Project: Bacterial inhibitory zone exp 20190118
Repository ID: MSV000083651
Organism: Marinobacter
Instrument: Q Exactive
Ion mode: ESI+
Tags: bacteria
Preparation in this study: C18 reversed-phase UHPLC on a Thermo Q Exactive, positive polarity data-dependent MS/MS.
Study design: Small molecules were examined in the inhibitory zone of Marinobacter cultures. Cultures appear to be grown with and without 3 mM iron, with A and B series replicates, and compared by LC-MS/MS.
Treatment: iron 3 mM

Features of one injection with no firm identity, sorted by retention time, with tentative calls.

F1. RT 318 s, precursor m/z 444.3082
Top (>50%): 199.0730 [C6H16O5P+], 299.1620 [C12H28O6P+ (C8H19NO lost)]
High (20-50%): 83.0857 [C6H11+], 101.0962 [C6H13O+], 315.1805, 399.2513 [C18H40O7P+ (C2H7N lost)]
Mid (5-20%): 89.0598 [C4H9O2+], 121.0648 [C8H9O+], 133.0859 [C6H13O3+], 143.0107 [C2H8O5P+]
ID: Ion formula probably C20H47NO7P+. Confidence 0.85.

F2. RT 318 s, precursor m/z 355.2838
Top (>50%): 93.0700 [C7H9+], 95.0856 [C7H11+], 105.0336 [C7H5O+], 109.1013 [C8H13+], 117.0700 [C9H9+], 169.0683, 187.0788
High (20-50%): 81.0701 [C6H9+], 97.1012 [C7H13+], 355.2834 [precursor]
ID: Likely formula C21H38O4 ([M+H]+, ion C21H39O4+). Confidence 0.85.

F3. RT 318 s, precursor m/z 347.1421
Top (>50%): 347.1430 [precursor]
High (20-50%): 91.0543 [C7H7+], 143.1067 [C8H15O2+]
Mid (5-20%): 229.1013 [C10H17N2O2S+ (C8H6O lost)], 253.1013 [C12H17N2O2S+ (C6H6O lost)], 254.1092 [C12H18N2O2S+•], 255.0807 [C11H15N2O3S+ (C7H8 lost)], 269.0962 [C12H17N2O3S+ (C6H6 lost)], 331.1118 [C17H19N2O3S+ (CH4 lost)], 332.1197 [C17H20N2O3S+•]
ID: Ion formula probably C18H23N2O3S+. Confidence 0.56.

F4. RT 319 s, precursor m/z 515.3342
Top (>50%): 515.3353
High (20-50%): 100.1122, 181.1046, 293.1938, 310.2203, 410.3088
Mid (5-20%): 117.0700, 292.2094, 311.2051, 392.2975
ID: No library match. No confident formula. Low-mass fragments fit 117.0700 C9H9+, 100.1122 C6H14N+.

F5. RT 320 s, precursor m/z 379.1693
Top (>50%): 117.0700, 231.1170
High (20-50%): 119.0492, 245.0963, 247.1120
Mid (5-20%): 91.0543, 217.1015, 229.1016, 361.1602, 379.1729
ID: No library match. Candidate ion formulas, none certain: C27H23O2+, score 0.85. Assuming C27H23O2+: peaks explained: 361.1602 C27H21O+, 247.1120 C18H15O+, 245.0963 C18H13O+, 231.1170 C18H15+, 229.1016 C18H13+, 217.1015 C17H13+, 119.0492 C8H7O+, 117.0700 C9H9+, 91.0543 C7H7+. Precursor loses H2O to 361.1602.

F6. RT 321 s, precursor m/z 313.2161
Top (>50%): 91.0543 [C7H7+], 253.1952 [C19H25+ (C2H4O2 lost)]
High (20-50%): 149.0235
Mid (5-20%): 159.1169 [C12H15+ (C9H14O2 lost)], 211.1482 [C16H19+ (C5H10O2 lost)], 295.2052 [C21H27O+ (H2O lost)], 313.2152 [precursor]
Low (<5%): 95.0856, 155.0854, 272.2586
ID: Ion formula probably C21H29O2+. Confidence 0.73.

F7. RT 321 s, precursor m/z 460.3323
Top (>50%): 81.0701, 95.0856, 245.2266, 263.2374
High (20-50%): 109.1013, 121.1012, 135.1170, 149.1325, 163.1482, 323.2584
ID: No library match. No confident formula. Low-mass fragments fit 163.1482 C12H19+, 149.1325 C11H17+, 135.1170 C10H15+, 121.1012 C9H13+, 109.1013 C8H13+, 95.0856 C7H11+, 81.0701 C6H9+.

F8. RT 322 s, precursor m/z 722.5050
Top (>50%): 89.0598 [C4H9O2+], 133.0859 [C6H13O3+]
High (20-50%): 85.1014 [C6H13+], 87.0441 [C4H7O2+], 177.1125 [C8H17O4+], 247.2057 [C17H27O+], 291.2321 [C19H31O2+]
Mid (5-20%): 121.0648 [C8H9O+], 131.0703 [C6H11O3+], 705.4937
ID: [M+NH4]+ of C37H68O12; a weak lead is CCCCCCCCCc1ccc(OCCOCCOCCOCCOCCOCCOCCOCCOCCOCCOCCO)cc1 or something close to it. Likely class: Phenol ethers. Confidence 0.52.
Structure candidates for C37H68O12 [M+NH4]+, most likely first: CCCCCCCCCc1ccc(OCCOCCOCCOCCOCCOCCOCCOCCOCCOCCOCCO)cc1, p=34% | CCCCCCC(C)(C)c1ccc(OCCOCCOCCOCCOCCOCCOCCOCCOCCOCCOCCO)cc1, p=9% | CCC(C)CCC(CC)c1ccc(OCCOCCOCCOCCOCCOCCOCCOCCOCCOCCOCCO)cc1, p=4% | not listed, p=53%

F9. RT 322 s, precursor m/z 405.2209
Top (>50%): 405.2223 [precursor]
High (20-50%): 105.0700 [C8H9+], 249.1275 [C10H21N2O3S+ (C12H12 lost)], 327.1744 [C16H27N2O3S+ (C6H6 lost)]
Mid (5-20%): 91.0544 [C7H7+], 95.0856 [C7H11+], 105.0336 [C7H5O+], 135.0263 [C8H7S+], 237.0944 [C13H17O2S+ (C9H16N2O lost)], 363.9181
ID: Ion formula probably C22H33N2O3S+. Confidence 0.56.

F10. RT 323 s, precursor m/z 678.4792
Top (>50%): 89.0598 [C4H9O2+], 133.0860 [C6H13O3+]
High (20-50%): 85.1013 [C6H13+], 87.0442 [C4H7O2+], 177.1123 [C8H17O4+], 247.2058 [C17H27O+], 291.2321 [C19H31O2+]
Mid (5-20%): 121.0648 [C8H9O+], 147.0805 [C10H11O+], 165.0910 [C10H13O2+]
ID: [M+NH4]+ of C35H64O11; a weak lead is CCCCCCCCCc1ccc(OCCOCCOCCOCCOCCOCCOCCOCCOCCOCCO)cc1 or something close to it. Likely class: Phenol ethers. Confidence 0.52.
Structure candidates for C35H64O11 [M+NH4]+, most likely first: CCCCCCCCCc1ccc(OCCOCCOCCOCCOCCOCCOCCOCCOCCOCCO)cc1, p=18% | CCCCCCC(C)(C)c1ccc(OCCOCCOCCOCCOCCOCCOCCOCCOCCOCCO)cc1, p=14% | CC(C)CC(C)CC(C)c1ccc(OCCOCCOCCOCCOCCOCCOCCOCCOCCOCCO)cc1, p=6% | not listed, p=62%

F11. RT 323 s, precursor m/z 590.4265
Top (>50%): 89.0598, 133.0859
High (20-50%): 85.1013 [C6H13+], 121.0648 [C8H9O+], 165.0910 [C10H13O2+], 177.1122, 247.2058 [C17H27O+], 291.2319 [C19H31O2+]
Mid (5-20%): 87.0442 [C4H7O2+], 573.4000 [C31H57O9+ (NH3 lost)]
ID: [M+NH4]+ of C31H56O9; a weak lead is CCCCCCCCCc1ccc(OCCOCCOCCOCCOCCOCCOCCOCCO)cc1 or something close to it. Likely class: Phenol ethers. Confidence 0.52.
Structure candidates for C31H56O9 [M+NH4]+, most likely first: CCCCCCCCCc1ccc(OCCOCCOCCOCCOCCOCCOCCOCCO)cc1, p=30% | CCCCCCC(C)(C)c1ccc(OCCOCCOCCOCCOCCOCCOCCOCCO)cc1, p=20% | not listed, p=50%

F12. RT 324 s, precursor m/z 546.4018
Top (>50%): 89.0598, 133.0860
High (20-50%): 85.1013 [C6H13+], 121.0648 [C8H9O+], 147.0805 [C10H11O+], 165.0911 [C10H13O2+], 247.2058 [C17H27O+], 291.2320 [C19H31O2+], 403.2329 [C20H35O8+ (C9H21N lost)], 529.3737 [C29H53O8+ (NH3 lost)]
ID: [M+NH4]+ of C29H52O8; a weak lead is CCCCCCCCCc1ccc(OCCOCCOCCOCCOCCOCCOCCO)cc1 or something close to it. Likely class: Benzene and substituted derivatives. Confidence 0.52.
Structure candidates for C29H52O8 [M+NH4]+, most likely first: CCCCCCCCCc1ccc(OCCOCCOCCOCCOCCOCCOCCO)cc1, p=22% | CCCCCCC(C)(C)c1ccc(OCCOCCOCCOCCOCCOCCOCCO)cc1, p=18% | not listed, p=60%

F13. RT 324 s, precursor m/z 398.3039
Top (>50%): 100.1121 [C6H14N+], 117.0699 [C9H9+], 189.1275 [C13H17O+], 398.3045 [precursor]
High (20-50%): 119.0856 [C9H11+], 247.1120, 255.2109 [C19H27+ (C7H13NO2 lost)], 273.2214 [C19H29O+ (C7H11NO lost)], 362.3423, 380.3522
ID: Ion formula probably C26H40NO2+. This scan alone may not settle the call. Confidence 0.65.

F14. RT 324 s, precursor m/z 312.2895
Top (>50%): 312.2899 [precursor]
High (20-50%): 95.0856 [C7H11+], 137.0962 [C9H13O+ (C10H25NO lost)], 270.2795 [C17H36NO+ (C2H2O lost)], 277.2164, 295.2269
Mid (5-20%): 81.0701 [C6H9+], 119.0856 [C9H11+ (C10H27NO2 lost)], 137.0599, 284.2951 [C18H38NO+ (CO lost)]
ID: Ion formula probably C19H38NO2+. Confidence 0.86.

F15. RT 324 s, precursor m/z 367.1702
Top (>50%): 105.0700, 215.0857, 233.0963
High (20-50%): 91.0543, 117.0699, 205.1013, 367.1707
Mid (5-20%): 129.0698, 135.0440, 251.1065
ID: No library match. Candidate ion formulas, none certain: C26H23O2+, score 0.60. Assuming C26H23O2+: fragment formulas: 251.1065 C17H15O2+, 233.0963 C17H13O+, 215.0857 C17H11+, 205.1013 C16H13+, 135.0440 C8H7O2+, 129.0698 C10H9+, 117.0699 C9H9+, 105.0700 C8H9+, 91.0543 C7H7+.

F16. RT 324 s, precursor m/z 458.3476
Top (>50%): 89.0598, 121.0648 [C8H9O+], 133.0859, 165.0911 [C10H13O2+], 315.1803 [C16H27O6+ (C9H21N lost)]
High (20-50%): 85.1013 [C6H13+], 209.1173 [C12H17O3+], 291.2319, 441.3211 [C25H45O6+ (NH3 lost)]
Mid (5-20%): 247.2058 [C17H27O+]
ID: [M+NH4]+ of C25H44O6; a weak lead is CCCCCCCCCc1ccc(OCCOCCOCCOCCOCCO)cc1 or something close to it. Likely class: Benzene and substituted derivatives. Confidence 0.51.
Structure candidates for C25H44O6 [M+NH4]+, most likely first: CCCCCCC(C)(C)c1ccc(OCCOCCOCCOCCOCCO)cc1, p=28% | CCCCCCCCCc1ccc(OCCOCCOCCOCCOCCO)cc1, p=14% | not listed, p=58%

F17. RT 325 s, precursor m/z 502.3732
Top (>50%): 89.0598, 121.0648 [C8H9O+], 133.0860, 359.2067 [C18H31O7+ (C9H21N lost)]
High (20-50%): 85.1014 [C6H13+], 147.0805 [C10H11O+], 165.0911 [C10H13O2+], 247.2059 [C17H27O+], 291.2320, 485.3475 [C27H49O7+ (NH3 lost)]
ID: [M+NH4]+ of C27H48O7; a weak lead is CCCCCCCCCc1ccc(OCCOCCOCCOCCOCCOCCO)cc1 or something close to it. Confidence 0.51.
Structure candidates for C27H48O7 [M+NH4]+, most likely first: CCCCCCC(C)(C)c1ccc(OCCOCCOCCOCCOCCOCCO)cc1, p=21% | CCCCCCCCCc1ccc(OCCOCCOCCOCCOCCOCCO)cc1, p=14% | not listed, p=65%

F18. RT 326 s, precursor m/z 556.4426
Top (>50%): 89.0598 [C4H9O2+], 133.0860 [C6H13O3+]
High (20-50%): 177.1122 [C8H17O4+], 371.2278 [C16H35O9+ (C12H27N lost)]
Low (<5%): 87.0441 [C4H7O2+], 107.0702, 117.0699, 221.1383, 283.1753 [C12H27O7+], 327.2015
ID: Likely Octaethylene glycol monododecyl ether, CCCCCCCCCCCCOCCOCCOCCOCCOCCOCCOCCOCCO or a close isomer (C28H58O9, [M+NH4]+). Likely class: Organooxygen compounds. Confidence 0.74.
Structure candidates for C28H58O9 [M+NH4]+, most likely first: Octaethylene glycol monododecyl ether, CCCCCCCCCCCCOCCOCCOCCOCCOCCOCCOCCOCCO, p=74% | not listed, p=26%

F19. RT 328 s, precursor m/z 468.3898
Top (>50%): 89.0598, 133.0859, 283.1753 [C12H27O7+ (C12H27N lost)]
High (20-50%): 177.1122
Low (<5%): 195.1227 [C8H19O5+], 239.1491
ID: Likely formula C24H50O7 ([M+NH4]+, ion C24H54NO7+). Confidence 0.84.
Structure candidates for C24H50O7 [M+NH4]+, most likely first: Hexaethylene glycol monododecyl ether, CCCCCCCCCCCCOCCOCCOCCOCCOCCOCCO, p=38% | CCCCCCCCCCC(C)OCCOCCOCCOCCOCCOCCO (in silico), p=5% | not listed, p=57%

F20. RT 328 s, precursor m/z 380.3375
Top (>50%): 89.0598, 195.1228 [C8H19O5+ (C12H27N lost)]
High (20-50%): 133.0860
Mid (5-20%): 83.0857 [C6H11+], 107.0703 [C4H11O3+], 151.0966 [C6H15O4+], 173.1326 [C13H17+], 177.1122, 362.3420
Low (<5%): 100.1120
ID: [M+NH4]+ of C20H42O5; a weak lead is 3,6,9,12-Tetraoxatetracosan-1-ol, CCCCCCCCCCCCOCCOCCOCCOCCO or something close to it. Likely class: Organooxygen compounds. Confidence 0.68.
Structure candidates for C20H42O5 [M+NH4]+, most likely first: 3,6,9,12-Tetraoxatetracosan-1-ol, CCCCCCCCCCCCOCCOCCOCCOCCO, p=68% | 2-[2-[2-(2-dodecan-2-yloxyethoxy)ethoxy]ethoxy]ethanol, CCCCCCCCCCC(C)OCCOCCOCCOCCO, p=9% | 2-[2-[2-(2-dodecan-3-yloxyethoxy)ethoxy]ethoxy]ethanol, CCCCCCCCCC(CC)OCCOCCOCCOCCO, p=6% | not listed, p=17%

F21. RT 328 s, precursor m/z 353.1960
Top (>50%): 147.0805 [C10H11O+]
High (20-50%): 100.1121, 111.0805 [C7H11O+]
Mid (5-20%): 81.0701 [C6H9+], 83.0857 [C6H11+], 101.1154, 109.0649 [C7H9O+], 153.0911 [C9H13O2+], 165.0911 [C10H13O2+ (C9H16O4 lost)], 171.1017 [C9H15O3+ (C10H14O3 lost)]
ID: Likely formula C19H28O6 ([M+H]+, ion C19H29O6+). Confidence 0.86.

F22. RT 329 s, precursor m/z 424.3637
Top (>50%): 89.0598, 133.0860, 239.1491 [C10H23O6+ (C12H27N lost)]
Mid (5-20%): 151.0965 [C6H15O4+], 177.1122, 195.1228 [C8H19O5+]
Low (<5%): 85.1013, 107.0704, 407.3366
ID: Likely Laureth-5, CCCCCCCCCCCCOCCOCCOCCOCCOCCO or a close isomer (C22H46O6, [M+NH4]+). Likely class: Organooxygen compounds. Confidence 0.80.
Structure candidates for C22H46O6 [M+NH4]+, most likely first: Laureth-5, CCCCCCCCCCCCOCCOCCOCCOCCOCCO, p=80% | not listed, p=20%

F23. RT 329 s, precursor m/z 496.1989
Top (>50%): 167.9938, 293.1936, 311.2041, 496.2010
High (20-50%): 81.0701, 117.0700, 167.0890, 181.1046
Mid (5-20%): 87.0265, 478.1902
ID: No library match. Candidate ion formulas, none certain: C24H34NO8S+, score 0.66. Top candidate: [M+H]+ of C24H33NO8S. Assuming C24H34NO8S+: fragments: 478.1902 C24H32NO7S+, 311.2041 C18H31O2S+, 293.1936 C18H29OS+, 181.1046 C11H17S+, 167.0890 C10H15S+, 117.0700 C9H9+, 87.0265 C4H7S+, 81.0701 C6H9+. Precursor loses H2O to 478.1902.

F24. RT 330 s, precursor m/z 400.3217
Top (>50%): 191.1431 [C13H19O+], 257.2265 [C19H29+ (C7H13NO2 lost)], 400.3209 [precursor]
High (20-50%): 119.0856 [C9H11+], 163.1482 [C12H19+], 273.2214 [C19H29O+ (C7H13NO lost)], 275.2373 [C19H31O+ (C7H11NO lost)]
Mid (5-20%): 100.1121 [C6H14N+], 109.1013 [C8H13+], 217.1588 [C15H21O+ (C11H21NO lost)]
ID: [M+H]+ of C26H41NO2; a weak lead is CC12CCC3C(CCC4C(C)(C(=O)NC5CCCCC5)CCCC34C)(CC1=O)C2 or something close to it. Likely class: Prenol lipids. Confidence 0.52.
Structure candidates for C26H41NO2 [M+H]+, most likely first: CC12CCC3C(CCC4C(C)(C(=O)NC5CCCCC5)CCCC34C)(CC1=O)C2, p=23% | not listed, p=77%

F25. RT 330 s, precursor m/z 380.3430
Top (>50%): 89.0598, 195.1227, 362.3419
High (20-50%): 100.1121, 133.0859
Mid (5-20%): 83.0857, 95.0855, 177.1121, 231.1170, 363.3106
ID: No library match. No confident formula. Low-mass fragments fit 100.1121 C6H14N+, 95.0855 C7H11+, 89.0598 C4H9O2+, 83.0857 C6H11+. Often a marker: 89.0598 (polyethylene glycol unit); isomers are possible.

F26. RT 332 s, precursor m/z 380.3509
Top (>50%): 362.3419 [C24H44NO+ (H2O lost)]
High (20-50%): 89.0598, 100.1121 [C6H14N+]
Mid (5-20%): 81.0701 [C6H9+], 83.0857 [C6H11+], 95.0855 [C7H11+], 109.1013 [C8H13+], 117.0699 [C9H9+], 133.0860, 195.1227
ID: Likely formula C24H45NO2 ([M+H]+, ion C24H46NO2+). Confidence 0.87.

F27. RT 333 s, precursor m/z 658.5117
Top (>50%): 89.0598 [C4H9O2+], 133.0860 [C6H13O3+]
High (20-50%): 177.1123 [C8H17O4+]
Mid (5-20%): 87.0441 [C4H7O2+], 117.0699 [C9H9+], 459.2801 [C20H43O11+ (C13H29N lost)]
Low (<5%): 85.1012, 91.0542, 131.0704, 221.1384
ID: Likely formula C33H68O11 ([M+NH4]+, ion C33H72NO11+). Likely class: Organooxygen compounds. Confidence 0.76.
Structure candidates for C33H68O11 [M+NH4]+, most likely first: C13-Alcohol-10-ethoxylate, CCCCCCCCCCCCCOCCOCCOCCOCCOCCOCCOCCOCCOCCOCCO, p=23% | CCCCCCCCCCCC(C)OCCOCCOCCOCCOCCOCCOCCOCCOCCOCCO, p=20% | CC(C)CCCCCCCCCCOCCOCCOCCOCCOCCOCCOCCOCCOCCOCCO, p=5% | not listed, p=52%

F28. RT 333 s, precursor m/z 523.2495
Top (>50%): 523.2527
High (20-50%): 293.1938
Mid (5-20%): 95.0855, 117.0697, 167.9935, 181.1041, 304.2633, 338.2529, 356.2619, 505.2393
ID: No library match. No confident formula. Precursor loses H2O to 505.2393. Low-mass fragments fit 117.0697 C9H9+, 95.0855 C7H11+.

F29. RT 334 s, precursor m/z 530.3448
Top (>50%): 133.1012 [C10H13+]
High (20-50%): 116.0706, 117.0695 [C9H9+], 149.0962 [C10H13O+]
Mid (5-20%): 91.0543 [C7H7+], 119.0857 [C9H11+], 153.0910 [C9H13O2+], 171.1017 [C9H15O3+], 189.1122 [C9H17O4+], 231.1170 [C18H15+]
ID: Ion formula C31H48NO6+; adduct and structure open. Likely class: Benzene and substituted derivatives. This scan alone may not settle the call. Confidence 0.92.

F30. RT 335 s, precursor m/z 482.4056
Top (>50%): 89.0598, 133.0860, 283.1754 [C12H27O7+ (C13H29N lost)]
High (20-50%): 177.1122
Low (<5%): 87.0443, 195.1228 [C8H19O5+], 239.1490 [C10H23O6+]
ID: Likely formula C25H52O7 ([M+NH4]+, ion C25H56NO7+). Confidence 0.89.
Structure candidates for C25H52O7 [M+NH4]+, most likely first: CCCCCCCCCCCCCOCCOCCOCCOCCOCCOCCO, p=27% | CCCCCCCCCCCC(C)OCCOCCOCCOCCOCCOCCO (in silico), p=8% | not listed, p=65%

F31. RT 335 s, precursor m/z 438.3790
Top (>50%): 89.0598, 133.0860, 239.1491 [C10H23O6+ (C13H29N lost)]
Mid (5-20%): 151.0967 [C6H15O4+], 177.1122, 195.1227 [C8H19O5+]
ID: Likely formula C23H48O6 ([M+NH4]+, ion C23H52NO6+). Likely class: Organooxygen compounds. Confidence 0.89.
Structure candidates for C23H48O6 [M+NH4]+, most likely first: 2-[2-[2-[2-(2-tridecoxyethoxy)ethoxy]ethoxy]ethoxy]ethanol, CCCCCCCCCCCCCOCCOCCOCCOCCOCCO, p=20% | CCCCCCCCCCCC(C)OCCOCCOCCOCCOCCO (in silico), p=11% | not listed, p=69%

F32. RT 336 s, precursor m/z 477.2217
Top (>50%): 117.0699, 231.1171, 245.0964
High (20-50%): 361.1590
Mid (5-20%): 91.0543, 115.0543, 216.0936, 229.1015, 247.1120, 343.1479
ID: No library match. Candidate ion formulas, none certain: C36H29O+, score 0.24. Low-mass fragments fit 117.0699 C9H9+, 115.0543 C9H7+, 91.0543 C7H7+.

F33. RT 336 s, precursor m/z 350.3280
Top (>50%): 89.0598, 151.0966 [C6H15O4+ (C13H29N lost)]
Mid (5-20%): 107.0703 [C4H11O3+], 133.0860
Low (<5%): 85.1013
ID: [M+NH4]+ of C19H40O4; a weak lead is 2-[2-(2-tridecoxyethoxy)ethoxy]ethanol, CCCCCCCCCCCCCOCCOCCOCCO or something close to it. Likely class: Organooxygen compounds. Confidence 0.50.
Structure candidates for C19H40O4 [M+NH4]+, most likely first: 2-[2-(2-tridecoxyethoxy)ethoxy]ethanol, CCCCCCCCCCCCCOCCOCCOCCO, p=50% | 2-[2-(2-tridecan-2-yloxyethoxy)ethoxy]ethanol, CCCCCCCCCCCC(C)OCCOCCOCCO, p=9% | not listed, p=41%

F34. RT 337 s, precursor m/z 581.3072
Top (>50%): 581.3072 [precursor]
High (20-50%): 417.2250 [C19H33N2O8+ (C10H12O2 lost)]
Mid (5-20%): 147.0805 [C10H11O+]
Low (<5%): 153.0909 [C9H13O2+], 253.1409 [C9H21N2O6+], 301.1405 [C13H21N2O6+], 331.1516 [C14H23N2O7+], 399.2140 [C19H31N2O7+ (C10H14O3 lost)], 521.3455, 563.2947 [C29H43N2O9+ (H2O lost)]
ID: Ion formula probably C29H45N2O10+. Confidence 0.51.
